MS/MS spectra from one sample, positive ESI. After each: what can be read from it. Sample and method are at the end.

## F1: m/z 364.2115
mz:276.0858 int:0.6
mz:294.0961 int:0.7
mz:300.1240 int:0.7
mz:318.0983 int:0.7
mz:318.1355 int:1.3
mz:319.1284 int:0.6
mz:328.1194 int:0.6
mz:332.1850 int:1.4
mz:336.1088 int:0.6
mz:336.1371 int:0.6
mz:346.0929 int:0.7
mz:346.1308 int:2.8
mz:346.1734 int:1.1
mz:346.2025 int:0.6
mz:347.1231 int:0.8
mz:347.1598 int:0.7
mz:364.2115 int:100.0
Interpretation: Composition C20H30NO5+; not identified further. This scan alone may not settle the call. tR 170 s.

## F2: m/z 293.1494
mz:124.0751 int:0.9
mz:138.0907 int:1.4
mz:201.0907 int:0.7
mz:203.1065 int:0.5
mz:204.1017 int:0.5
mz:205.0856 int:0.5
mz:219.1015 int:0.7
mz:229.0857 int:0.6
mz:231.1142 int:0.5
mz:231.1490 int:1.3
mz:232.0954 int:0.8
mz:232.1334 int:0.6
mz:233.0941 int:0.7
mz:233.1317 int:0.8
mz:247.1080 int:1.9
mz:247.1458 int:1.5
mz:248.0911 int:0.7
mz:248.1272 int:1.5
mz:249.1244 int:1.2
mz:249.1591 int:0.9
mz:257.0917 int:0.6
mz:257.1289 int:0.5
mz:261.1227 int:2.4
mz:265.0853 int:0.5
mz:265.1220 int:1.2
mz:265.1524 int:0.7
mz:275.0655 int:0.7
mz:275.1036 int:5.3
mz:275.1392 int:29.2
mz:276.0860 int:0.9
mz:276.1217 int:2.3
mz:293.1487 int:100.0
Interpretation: Fragments: 276.1217 C15H18NO4+, 261.1227 C14H17N2O3+. Composition C15H21N2O4+; not identified further. tR 171 s.

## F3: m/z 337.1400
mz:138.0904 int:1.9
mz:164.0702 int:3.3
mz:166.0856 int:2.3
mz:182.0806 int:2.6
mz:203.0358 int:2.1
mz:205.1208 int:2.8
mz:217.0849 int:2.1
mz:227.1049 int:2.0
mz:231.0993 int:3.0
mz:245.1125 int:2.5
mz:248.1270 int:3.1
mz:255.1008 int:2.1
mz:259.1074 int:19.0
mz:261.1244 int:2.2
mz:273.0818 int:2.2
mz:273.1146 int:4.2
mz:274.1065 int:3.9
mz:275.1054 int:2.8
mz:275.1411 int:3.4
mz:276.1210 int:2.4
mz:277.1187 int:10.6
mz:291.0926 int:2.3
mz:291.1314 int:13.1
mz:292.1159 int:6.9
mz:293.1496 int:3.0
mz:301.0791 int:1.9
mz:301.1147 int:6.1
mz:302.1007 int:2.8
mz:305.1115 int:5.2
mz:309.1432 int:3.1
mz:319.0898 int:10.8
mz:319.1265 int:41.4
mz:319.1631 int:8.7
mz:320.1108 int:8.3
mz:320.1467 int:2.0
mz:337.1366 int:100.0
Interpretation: Fragments: 320.1108 C16H18NO6+, 319.1265 C16H19N2O5+, 305.1115 C15H17N2O5+, 292.1159 C15H18NO5+, 274.1065 C15H16NO4+, 259.1074 C14H15N2O3+. Best ion formula, uncertain: C16H21N2O6+. Estimated probability 0.85. tR 172 s.

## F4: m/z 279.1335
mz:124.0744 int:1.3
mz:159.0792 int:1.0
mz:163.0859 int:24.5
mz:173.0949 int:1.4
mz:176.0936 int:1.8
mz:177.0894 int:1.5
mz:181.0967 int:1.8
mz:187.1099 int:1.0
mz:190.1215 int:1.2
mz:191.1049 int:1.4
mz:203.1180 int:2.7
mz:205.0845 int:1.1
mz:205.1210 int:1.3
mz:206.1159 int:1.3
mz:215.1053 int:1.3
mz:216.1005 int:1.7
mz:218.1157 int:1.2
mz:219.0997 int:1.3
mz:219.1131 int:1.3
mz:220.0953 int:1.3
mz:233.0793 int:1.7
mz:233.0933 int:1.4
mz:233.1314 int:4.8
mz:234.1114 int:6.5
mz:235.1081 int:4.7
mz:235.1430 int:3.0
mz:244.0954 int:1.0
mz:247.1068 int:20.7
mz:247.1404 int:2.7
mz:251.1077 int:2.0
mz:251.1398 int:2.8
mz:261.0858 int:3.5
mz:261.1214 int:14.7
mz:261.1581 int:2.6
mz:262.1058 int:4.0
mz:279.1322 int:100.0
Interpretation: Fragment formulas: 261.1214 C14H17N2O3+, 247.1068 C13H15N2O3+, 163.0859 C9H11N2O+. Best ion formula, uncertain: C14H19N2O4+. Estimated probability 0.89. tR 174 s.

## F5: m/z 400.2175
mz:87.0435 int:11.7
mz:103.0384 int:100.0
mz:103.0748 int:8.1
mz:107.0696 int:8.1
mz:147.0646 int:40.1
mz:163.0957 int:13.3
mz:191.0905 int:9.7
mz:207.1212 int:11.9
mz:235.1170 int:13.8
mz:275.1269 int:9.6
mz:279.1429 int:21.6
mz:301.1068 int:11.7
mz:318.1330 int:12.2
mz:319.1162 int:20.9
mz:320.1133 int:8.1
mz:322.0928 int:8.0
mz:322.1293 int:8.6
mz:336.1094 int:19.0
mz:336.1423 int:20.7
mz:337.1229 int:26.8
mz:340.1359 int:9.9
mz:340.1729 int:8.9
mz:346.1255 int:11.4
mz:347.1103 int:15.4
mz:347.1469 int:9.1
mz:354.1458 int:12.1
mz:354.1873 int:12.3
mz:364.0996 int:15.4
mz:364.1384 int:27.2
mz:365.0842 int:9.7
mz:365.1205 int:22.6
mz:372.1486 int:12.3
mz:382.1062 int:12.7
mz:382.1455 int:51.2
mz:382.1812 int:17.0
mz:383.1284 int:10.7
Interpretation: Fragments with one fitting formula: 163.0957 C7H15O4+, 147.0646 C6H11O4+, 107.0696 C4H11O3+, 103.0384 C4H7O3+, 87.0435 C4H7O2+. tR 184 s.

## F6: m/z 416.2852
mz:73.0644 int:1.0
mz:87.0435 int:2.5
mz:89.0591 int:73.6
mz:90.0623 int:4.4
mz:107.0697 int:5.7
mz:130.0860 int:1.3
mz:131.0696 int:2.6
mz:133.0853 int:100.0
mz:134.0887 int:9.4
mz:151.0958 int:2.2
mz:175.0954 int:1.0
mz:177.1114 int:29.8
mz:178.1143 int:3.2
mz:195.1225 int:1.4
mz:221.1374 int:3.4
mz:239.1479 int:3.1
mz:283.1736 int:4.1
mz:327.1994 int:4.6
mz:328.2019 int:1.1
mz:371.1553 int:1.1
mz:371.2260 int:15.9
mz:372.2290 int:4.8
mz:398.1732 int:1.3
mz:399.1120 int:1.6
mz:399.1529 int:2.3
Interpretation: Assigned ions: 371.2260 C16H35O9+, 327.1994 C14H31O8+, 177.1114 C8H17O4+, 133.0853 C6H13O3+, 107.0697 C4H11O3+, 89.0591 C4H9O2+. Ion C18H42NO9+, likely [M+NH4]+ of C18H38O9; structure open. Likely class: Organooxygen compounds. Estimated probability 0.84. tR 193 s.
Candidates for C18H38O9 [M+NH4]+, with the chance of each: 3,6,9,12,15,18,21,24-octaoxahexacosan-1-ol, CCOCCOCCOCCOCCOCCOCCOCCOCCO 0.41 | something else 0.59

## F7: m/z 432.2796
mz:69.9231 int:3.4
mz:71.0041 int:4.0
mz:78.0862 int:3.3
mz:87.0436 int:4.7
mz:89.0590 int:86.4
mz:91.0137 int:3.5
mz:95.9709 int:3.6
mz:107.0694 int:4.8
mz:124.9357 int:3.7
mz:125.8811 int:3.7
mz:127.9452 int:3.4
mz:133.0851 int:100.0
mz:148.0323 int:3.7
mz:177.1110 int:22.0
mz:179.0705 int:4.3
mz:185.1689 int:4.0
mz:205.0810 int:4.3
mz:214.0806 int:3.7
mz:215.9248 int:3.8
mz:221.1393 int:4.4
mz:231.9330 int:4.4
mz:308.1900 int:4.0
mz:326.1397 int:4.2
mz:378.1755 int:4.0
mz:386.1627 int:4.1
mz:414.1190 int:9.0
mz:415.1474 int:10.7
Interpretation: Main product ions: 177.1110 C8H17O4+, 133.0851 C6H13O3+, 107.0694 C4H11O3+, 89.0590 C4H9O2+, 87.0436 C4H7O2+. Likely Nonaethylene glycol, OCCOCCOCCOCCOCCOCCOCCOCCOCCO (C18H38O10, [M+NH4]+). Likely class: Organooxygen compounds. Estimated probability 0.83. tR 208 s.
Candidates for C18H38O10 [M+NH4]+, with the chance of each: Nonaethylene glycol, OCCOCCOCCOCCOCCOCCOCCOCCOCCO 0.83 | something else 0.17

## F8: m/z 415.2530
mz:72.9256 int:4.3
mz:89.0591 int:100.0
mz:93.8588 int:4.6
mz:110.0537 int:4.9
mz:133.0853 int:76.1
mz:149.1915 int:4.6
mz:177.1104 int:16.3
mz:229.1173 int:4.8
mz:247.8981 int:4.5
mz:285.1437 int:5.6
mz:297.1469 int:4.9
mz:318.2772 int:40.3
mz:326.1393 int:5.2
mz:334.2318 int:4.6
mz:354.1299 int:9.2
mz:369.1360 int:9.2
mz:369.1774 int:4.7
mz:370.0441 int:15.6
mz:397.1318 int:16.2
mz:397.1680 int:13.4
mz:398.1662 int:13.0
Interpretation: Assigned ions: 177.1104 C8H17O4+, 133.0853 C6H13O3+, 89.0591 C4H9O2+. [M+H]+ of C18H38O10; best candidate, uncertain: Nonaethylene glycol, OCCOCCOCCOCCOCCOCCOCCOCCOCCO. Likely class: Organooxygen compounds. Estimated probability 0.56. tR 208 s.
Candidates for C18H38O10 [M+H]+, with the chance of each: Nonaethylene glycol, OCCOCCOCCOCCOCCOCCOCCOCCOCCO 0.56 | something else 0.44

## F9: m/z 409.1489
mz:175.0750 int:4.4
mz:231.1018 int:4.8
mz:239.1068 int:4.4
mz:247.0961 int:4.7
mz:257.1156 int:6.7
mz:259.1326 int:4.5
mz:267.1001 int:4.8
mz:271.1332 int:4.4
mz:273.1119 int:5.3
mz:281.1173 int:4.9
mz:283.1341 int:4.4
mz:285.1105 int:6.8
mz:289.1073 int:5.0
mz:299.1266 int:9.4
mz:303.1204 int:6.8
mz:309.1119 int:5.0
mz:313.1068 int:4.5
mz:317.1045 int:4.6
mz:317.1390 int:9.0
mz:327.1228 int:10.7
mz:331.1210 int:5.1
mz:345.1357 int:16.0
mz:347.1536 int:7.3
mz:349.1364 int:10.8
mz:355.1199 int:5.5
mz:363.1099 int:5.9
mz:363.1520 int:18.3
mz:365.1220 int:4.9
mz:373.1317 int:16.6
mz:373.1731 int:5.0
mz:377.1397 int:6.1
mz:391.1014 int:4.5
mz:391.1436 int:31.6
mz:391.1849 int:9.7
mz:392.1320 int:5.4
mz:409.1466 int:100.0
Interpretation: Best ion formula, uncertain: C20H25O9+. This scan alone may not settle the call. tR 219 s.

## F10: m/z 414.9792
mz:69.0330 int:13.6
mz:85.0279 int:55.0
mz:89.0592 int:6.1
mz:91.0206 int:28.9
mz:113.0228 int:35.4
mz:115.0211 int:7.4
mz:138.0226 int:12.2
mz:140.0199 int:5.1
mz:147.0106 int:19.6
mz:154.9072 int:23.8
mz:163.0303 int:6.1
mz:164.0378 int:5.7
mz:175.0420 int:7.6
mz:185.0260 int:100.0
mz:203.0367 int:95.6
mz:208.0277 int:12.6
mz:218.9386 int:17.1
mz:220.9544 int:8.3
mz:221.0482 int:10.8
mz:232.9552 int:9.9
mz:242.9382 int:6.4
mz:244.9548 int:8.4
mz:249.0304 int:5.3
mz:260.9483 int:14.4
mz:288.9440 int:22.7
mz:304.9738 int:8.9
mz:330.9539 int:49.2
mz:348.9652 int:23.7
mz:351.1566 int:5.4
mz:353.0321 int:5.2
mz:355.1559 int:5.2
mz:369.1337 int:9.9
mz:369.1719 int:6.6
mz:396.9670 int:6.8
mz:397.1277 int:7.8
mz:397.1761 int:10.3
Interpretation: Fragments with one fitting formula: 113.0228 C5H5O3+, 89.0592 C4H9O2+, 85.0279 C4H5O2+, 69.0330 C4H5O+. tR 228 s.

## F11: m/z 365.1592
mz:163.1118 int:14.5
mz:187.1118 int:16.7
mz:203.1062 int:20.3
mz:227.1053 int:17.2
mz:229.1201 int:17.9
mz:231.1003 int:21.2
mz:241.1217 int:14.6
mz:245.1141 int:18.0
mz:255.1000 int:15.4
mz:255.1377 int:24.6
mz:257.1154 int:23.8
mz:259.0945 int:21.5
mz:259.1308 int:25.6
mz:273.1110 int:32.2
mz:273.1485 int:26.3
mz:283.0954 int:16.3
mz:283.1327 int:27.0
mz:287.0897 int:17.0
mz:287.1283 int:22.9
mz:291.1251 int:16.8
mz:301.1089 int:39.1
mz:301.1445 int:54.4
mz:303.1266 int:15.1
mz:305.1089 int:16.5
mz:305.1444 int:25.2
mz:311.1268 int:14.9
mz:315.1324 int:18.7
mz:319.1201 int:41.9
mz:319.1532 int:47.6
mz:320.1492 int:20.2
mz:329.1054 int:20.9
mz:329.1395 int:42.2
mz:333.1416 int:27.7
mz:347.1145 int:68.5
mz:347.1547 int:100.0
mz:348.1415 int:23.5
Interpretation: Fragment formulas: 319.1532 C18H23O5+, 273.1110 C16H17O4+, 259.1308 C16H19O3+, 255.1377 C17H19O2+. Ion C19H25O7+, likely [M+H]+ of C19H24O7; structure open. tR 234 s.

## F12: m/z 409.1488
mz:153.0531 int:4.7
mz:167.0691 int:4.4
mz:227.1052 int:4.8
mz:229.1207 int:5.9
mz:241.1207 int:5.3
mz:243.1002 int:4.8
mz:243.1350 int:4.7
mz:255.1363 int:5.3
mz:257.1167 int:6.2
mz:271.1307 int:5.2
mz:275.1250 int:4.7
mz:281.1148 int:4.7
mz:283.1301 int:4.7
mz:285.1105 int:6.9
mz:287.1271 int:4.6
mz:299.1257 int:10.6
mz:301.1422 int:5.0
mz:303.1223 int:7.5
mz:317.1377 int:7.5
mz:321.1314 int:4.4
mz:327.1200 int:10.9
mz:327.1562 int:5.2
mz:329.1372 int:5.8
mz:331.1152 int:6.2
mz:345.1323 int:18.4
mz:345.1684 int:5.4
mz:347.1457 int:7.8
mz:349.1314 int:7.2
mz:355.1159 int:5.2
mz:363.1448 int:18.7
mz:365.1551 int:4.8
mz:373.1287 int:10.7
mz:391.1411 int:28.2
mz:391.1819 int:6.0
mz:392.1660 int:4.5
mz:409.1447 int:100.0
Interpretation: Losses from the precursor: 3 H2O to 355.1159, CH2O2 + H2O to 345.1323. tR 234 s.

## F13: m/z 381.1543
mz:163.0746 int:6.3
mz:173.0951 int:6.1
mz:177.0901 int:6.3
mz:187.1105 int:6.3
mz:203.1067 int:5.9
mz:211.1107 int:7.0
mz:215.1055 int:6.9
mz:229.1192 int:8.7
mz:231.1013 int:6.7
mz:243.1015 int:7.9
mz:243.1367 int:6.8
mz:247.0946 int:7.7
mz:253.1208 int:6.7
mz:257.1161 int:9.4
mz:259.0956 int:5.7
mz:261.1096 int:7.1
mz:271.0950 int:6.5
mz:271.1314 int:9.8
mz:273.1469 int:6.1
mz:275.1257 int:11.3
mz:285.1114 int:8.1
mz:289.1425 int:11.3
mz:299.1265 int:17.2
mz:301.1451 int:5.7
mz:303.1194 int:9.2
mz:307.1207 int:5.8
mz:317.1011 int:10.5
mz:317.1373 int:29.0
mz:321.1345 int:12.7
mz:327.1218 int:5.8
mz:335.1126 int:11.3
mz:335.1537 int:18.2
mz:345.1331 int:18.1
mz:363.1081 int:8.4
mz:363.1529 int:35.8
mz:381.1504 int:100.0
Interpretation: Ion C19H25O8+, likely [M+H]+ of C19H24O8; structure open. Estimated probability 0.78. tR 238 s.

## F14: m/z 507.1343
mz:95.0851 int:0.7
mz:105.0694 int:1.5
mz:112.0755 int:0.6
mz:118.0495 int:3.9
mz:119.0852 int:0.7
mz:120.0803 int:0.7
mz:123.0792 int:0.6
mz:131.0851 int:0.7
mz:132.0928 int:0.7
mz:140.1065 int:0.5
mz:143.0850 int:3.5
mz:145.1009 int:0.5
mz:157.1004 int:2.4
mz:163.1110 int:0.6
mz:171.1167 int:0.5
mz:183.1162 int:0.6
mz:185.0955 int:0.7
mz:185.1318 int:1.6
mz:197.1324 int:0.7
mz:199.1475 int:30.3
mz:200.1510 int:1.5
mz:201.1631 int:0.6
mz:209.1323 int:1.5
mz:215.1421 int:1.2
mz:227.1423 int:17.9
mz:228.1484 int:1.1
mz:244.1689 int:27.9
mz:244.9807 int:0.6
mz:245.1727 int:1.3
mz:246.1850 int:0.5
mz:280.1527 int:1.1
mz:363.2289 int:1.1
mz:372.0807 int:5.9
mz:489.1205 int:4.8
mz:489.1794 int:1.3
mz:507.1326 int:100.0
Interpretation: Fragments with one fitting formula: 157.1004 C12H13+, 143.0850 C11H11+, 118.0495 C4H8NO3+. tR 239 s.

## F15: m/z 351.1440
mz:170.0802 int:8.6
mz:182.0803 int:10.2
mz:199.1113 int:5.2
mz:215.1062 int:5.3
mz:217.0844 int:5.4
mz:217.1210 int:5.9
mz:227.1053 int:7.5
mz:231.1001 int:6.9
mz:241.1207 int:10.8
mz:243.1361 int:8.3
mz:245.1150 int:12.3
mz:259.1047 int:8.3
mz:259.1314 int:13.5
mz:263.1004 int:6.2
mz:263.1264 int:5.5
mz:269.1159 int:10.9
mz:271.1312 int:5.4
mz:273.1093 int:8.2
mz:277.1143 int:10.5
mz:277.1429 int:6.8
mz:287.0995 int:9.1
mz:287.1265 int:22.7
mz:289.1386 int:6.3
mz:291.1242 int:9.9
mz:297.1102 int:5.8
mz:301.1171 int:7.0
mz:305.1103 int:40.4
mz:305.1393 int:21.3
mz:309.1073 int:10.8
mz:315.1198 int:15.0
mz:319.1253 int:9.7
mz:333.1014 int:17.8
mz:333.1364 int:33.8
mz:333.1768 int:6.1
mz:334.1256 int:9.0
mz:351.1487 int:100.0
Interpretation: Losses from the precursor: 3 H2O to 297.1102, CH2O2 + H2O to 287.1265, C2H2O3 to 277.1429. Fragments with one fitting formula: 170.0802 C8H12NO3+. tR 242 s.

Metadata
Source given for the study: environmental samples
Mass spectrometer: LTQ Orbitrap Elite
Study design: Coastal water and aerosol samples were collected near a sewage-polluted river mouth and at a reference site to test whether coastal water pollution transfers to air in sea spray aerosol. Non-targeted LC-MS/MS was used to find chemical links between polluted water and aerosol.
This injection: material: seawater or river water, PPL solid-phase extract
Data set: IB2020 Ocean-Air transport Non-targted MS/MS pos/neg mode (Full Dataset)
